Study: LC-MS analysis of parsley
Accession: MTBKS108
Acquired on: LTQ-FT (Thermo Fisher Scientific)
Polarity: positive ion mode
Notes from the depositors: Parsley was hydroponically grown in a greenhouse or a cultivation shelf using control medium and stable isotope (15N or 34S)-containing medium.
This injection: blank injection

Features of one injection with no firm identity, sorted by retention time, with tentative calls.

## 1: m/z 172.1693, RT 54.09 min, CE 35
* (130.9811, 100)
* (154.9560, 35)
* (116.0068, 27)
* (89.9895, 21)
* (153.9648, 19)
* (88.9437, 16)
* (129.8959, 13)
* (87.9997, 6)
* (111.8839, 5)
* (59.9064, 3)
Tentative composition C10H22NO+. This scan alone may not settle the call. Some main peaks are unassigned, so the spectrum may be mixed. The spectrum may be mixed.

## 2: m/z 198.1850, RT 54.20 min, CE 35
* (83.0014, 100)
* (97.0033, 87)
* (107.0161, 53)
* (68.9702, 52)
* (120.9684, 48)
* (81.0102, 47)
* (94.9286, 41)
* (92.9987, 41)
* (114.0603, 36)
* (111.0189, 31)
Tentative composition C12H24NO+. Some main peaks are unassigned, so the spectrum may be mixed. The spectrum may be mixed.

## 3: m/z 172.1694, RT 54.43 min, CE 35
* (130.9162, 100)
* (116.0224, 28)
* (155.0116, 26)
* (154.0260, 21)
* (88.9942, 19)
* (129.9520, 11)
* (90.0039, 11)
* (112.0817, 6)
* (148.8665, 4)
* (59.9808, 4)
Tentative composition C10H22NO+. Some main peaks are unassigned, so the spectrum may be mixed. The spectrum may be mixed.

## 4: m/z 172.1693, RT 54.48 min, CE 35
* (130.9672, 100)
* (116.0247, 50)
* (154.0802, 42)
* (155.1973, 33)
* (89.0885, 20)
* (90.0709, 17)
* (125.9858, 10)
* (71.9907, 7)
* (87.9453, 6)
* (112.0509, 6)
Tentative composition C10H22NO+. Some main peaks are unassigned, so the spectrum may be mixed. The spectrum may be mixed.

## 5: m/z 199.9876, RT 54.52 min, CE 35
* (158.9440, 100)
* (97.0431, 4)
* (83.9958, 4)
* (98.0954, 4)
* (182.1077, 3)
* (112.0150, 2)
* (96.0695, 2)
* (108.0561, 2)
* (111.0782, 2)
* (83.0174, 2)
Reads as inorganic or metal-containing ion. This scan alone may not settle the call. The spectrum may be mixed.

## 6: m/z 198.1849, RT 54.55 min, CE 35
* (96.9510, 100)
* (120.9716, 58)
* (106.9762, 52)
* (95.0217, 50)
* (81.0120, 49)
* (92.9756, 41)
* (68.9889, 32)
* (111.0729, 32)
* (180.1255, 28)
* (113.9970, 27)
Tentative composition C12H24NO+. Some main peaks are unassigned, so the spectrum may be mixed.

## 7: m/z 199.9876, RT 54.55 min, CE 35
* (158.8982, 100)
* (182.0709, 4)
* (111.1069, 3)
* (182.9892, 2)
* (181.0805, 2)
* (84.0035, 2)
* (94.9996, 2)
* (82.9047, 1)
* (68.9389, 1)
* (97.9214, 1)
Reads as inorganic or metal-containing ion. This scan alone may not settle the call. The spectrum may be mixed.

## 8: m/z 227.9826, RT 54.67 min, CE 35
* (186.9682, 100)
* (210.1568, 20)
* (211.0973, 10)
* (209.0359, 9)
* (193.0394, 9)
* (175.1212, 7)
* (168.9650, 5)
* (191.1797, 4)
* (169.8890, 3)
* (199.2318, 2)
Reads as inorganic or metal-containing ion. This scan alone may not settle the call.

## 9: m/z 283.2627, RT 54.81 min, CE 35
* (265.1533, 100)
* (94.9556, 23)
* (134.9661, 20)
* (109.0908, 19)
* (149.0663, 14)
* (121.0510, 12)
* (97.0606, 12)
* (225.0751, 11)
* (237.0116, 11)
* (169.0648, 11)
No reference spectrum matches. Formula: undetermined.

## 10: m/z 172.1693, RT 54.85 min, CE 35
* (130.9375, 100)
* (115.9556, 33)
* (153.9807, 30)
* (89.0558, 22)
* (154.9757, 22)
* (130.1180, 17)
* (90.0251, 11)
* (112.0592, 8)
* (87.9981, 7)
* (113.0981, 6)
Tentative composition C10H22NO+. Some main peaks are unassigned, so the spectrum may be mixed.

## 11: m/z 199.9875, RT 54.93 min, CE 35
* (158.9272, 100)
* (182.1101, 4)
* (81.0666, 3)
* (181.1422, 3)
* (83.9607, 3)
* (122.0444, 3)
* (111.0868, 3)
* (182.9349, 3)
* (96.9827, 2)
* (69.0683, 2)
Reads as inorganic or metal-containing ion. This scan alone may not settle the call.

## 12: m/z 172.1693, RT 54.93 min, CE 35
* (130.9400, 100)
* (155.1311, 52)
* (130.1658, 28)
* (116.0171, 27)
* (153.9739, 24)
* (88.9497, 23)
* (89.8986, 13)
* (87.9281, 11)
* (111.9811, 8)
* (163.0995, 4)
Tentative composition C10H22NO+. Some main peaks are unassigned, so the spectrum may be mixed. The spectrum may be mixed.

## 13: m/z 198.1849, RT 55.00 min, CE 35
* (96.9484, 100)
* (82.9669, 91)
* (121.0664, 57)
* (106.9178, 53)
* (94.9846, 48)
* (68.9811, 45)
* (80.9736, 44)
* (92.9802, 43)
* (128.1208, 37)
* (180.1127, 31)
Tentative composition C12H24NO+. Some main peaks are unassigned, so the spectrum may be mixed.

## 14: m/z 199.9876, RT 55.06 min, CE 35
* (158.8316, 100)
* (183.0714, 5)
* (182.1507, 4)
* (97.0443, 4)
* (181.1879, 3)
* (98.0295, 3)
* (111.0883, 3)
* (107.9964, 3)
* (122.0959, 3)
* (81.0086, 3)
Reads as inorganic or metal-containing ion. This scan alone may not settle the call.

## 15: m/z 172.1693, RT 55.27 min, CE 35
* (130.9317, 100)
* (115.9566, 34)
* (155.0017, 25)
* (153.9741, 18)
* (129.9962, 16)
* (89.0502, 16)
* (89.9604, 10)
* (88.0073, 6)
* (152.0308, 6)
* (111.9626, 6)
Tentative composition C10H22NO+. This scan alone may not settle the call. Some main peaks are unassigned, so the spectrum may be mixed. The spectrum may be mixed.

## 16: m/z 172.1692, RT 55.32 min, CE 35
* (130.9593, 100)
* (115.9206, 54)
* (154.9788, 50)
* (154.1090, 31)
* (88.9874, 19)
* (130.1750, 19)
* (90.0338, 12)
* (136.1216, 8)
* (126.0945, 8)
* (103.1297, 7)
Tentative composition C10H22NO+. Some main peaks are unassigned, so the spectrum may be mixed.

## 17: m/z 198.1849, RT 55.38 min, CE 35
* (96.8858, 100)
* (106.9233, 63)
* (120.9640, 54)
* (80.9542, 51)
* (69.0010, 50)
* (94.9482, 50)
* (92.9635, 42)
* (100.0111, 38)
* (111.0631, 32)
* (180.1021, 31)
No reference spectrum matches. Formula: undetermined.

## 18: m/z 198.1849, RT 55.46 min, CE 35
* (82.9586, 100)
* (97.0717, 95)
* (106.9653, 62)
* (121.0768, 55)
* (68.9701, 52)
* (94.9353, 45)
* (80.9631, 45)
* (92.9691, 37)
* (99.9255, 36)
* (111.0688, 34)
Tentative composition C12H24NO+. Some main peaks are unassigned, so the spectrum may be mixed.

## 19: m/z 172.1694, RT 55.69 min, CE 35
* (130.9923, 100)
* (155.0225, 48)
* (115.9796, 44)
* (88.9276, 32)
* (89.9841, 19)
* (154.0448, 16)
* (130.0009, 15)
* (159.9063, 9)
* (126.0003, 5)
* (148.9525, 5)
Tentative composition C10H22NO+. Some main peaks are unassigned, so the spectrum may be mixed.

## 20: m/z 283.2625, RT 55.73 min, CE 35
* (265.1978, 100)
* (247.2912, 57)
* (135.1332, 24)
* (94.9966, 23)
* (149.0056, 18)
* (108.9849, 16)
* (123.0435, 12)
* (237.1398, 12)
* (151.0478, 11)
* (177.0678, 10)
Tentative composition C18H35O2+. This scan alone may not settle the call. Some main peaks are unassigned, so the spectrum may be mixed.

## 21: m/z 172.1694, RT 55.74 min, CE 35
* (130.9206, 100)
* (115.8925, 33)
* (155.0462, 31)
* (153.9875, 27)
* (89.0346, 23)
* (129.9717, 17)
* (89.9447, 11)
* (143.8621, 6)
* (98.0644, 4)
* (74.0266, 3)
Tentative composition C10H22NO+. Some main peaks are unassigned, so the spectrum may be mixed. The spectrum may be mixed.

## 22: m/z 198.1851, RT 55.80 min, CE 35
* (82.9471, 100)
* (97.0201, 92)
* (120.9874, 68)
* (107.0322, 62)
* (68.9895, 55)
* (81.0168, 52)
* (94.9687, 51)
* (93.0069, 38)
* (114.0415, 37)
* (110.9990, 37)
Tentative composition C12H24NO+. Some main peaks are unassigned, so the spectrum may be mixed.

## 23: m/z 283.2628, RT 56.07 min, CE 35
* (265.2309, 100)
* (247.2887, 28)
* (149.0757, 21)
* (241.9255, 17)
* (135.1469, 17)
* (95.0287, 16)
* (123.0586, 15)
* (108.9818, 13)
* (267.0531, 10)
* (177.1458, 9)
Tentative composition C18H35O2+. Some main peaks are unassigned, so the spectrum may be mixed.

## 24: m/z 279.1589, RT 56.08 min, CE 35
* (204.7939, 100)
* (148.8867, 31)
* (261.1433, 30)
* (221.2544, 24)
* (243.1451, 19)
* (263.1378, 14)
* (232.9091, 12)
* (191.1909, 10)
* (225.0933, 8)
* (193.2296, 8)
Tentative composition C16H23O4+. The call may need more than this one scan. Some main peaks are unassigned, so the spectrum may be mixed.

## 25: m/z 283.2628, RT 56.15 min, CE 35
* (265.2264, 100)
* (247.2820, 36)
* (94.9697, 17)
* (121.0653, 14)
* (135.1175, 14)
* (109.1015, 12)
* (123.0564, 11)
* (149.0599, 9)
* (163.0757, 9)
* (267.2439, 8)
Tentative composition C18H35O2+. Some main peaks are unassigned, so the spectrum may be mixed.

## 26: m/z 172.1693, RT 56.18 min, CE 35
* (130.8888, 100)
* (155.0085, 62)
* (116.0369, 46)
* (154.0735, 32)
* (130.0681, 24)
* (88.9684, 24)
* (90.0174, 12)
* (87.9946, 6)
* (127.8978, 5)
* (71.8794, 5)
Tentative composition C10H22NO+. Some main peaks are unassigned, so the spectrum may be mixed.

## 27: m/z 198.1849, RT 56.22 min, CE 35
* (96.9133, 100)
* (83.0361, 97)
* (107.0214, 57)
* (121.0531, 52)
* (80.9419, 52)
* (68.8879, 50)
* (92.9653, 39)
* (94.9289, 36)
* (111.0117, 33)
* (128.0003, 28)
Tentative composition C12H24NO+. Some main peaks are unassigned, so the spectrum may be mixed. The spectrum may be mixed.

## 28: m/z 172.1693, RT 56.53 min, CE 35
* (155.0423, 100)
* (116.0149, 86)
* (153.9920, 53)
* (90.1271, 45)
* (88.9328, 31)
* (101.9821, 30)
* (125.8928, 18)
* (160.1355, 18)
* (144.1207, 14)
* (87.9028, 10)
Tentative composition C10H22NO+. Some main peaks are unassigned, so the spectrum may be mixed. The spectrum may be mixed.

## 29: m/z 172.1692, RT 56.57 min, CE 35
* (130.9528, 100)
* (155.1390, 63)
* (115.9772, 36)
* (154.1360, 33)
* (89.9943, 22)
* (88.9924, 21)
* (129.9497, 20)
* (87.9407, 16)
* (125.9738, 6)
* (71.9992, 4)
Tentative composition C10H22NO+. This scan alone may not settle the call. Some main peaks are unassigned, so the spectrum may be mixed. The spectrum may be mixed.

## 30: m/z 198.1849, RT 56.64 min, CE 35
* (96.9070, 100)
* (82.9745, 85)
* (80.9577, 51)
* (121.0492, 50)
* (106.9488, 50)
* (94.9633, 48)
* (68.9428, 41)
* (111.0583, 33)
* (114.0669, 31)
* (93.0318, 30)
Tentative composition C12H24NO+. Some main peaks are unassigned, so the spectrum may be mixed.

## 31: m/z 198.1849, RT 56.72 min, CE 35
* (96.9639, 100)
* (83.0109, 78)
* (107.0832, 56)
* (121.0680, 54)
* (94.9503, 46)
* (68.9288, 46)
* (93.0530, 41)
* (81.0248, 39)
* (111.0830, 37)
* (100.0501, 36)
Tentative composition C12H24NO+. Some main peaks are unassigned, so the spectrum may be mixed.

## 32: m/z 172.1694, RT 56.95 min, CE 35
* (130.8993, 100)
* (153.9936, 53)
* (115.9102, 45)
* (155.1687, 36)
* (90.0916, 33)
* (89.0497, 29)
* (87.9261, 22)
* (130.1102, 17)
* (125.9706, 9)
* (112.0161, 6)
Tentative composition C10H22NO+. Some main peaks are unassigned, so the spectrum may be mixed.

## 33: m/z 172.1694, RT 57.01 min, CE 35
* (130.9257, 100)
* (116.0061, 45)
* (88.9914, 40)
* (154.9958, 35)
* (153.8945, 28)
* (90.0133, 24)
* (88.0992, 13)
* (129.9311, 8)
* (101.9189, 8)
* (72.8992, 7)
Tentative composition C10H22NO+. Some main peaks are unassigned, so the spectrum may be mixed.

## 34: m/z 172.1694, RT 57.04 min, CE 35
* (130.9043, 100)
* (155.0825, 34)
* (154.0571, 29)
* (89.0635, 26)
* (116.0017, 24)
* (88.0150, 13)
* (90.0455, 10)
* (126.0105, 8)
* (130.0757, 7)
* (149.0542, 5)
Tentative composition C10H22NO+. Some main peaks are unassigned, so the spectrum may be mixed.
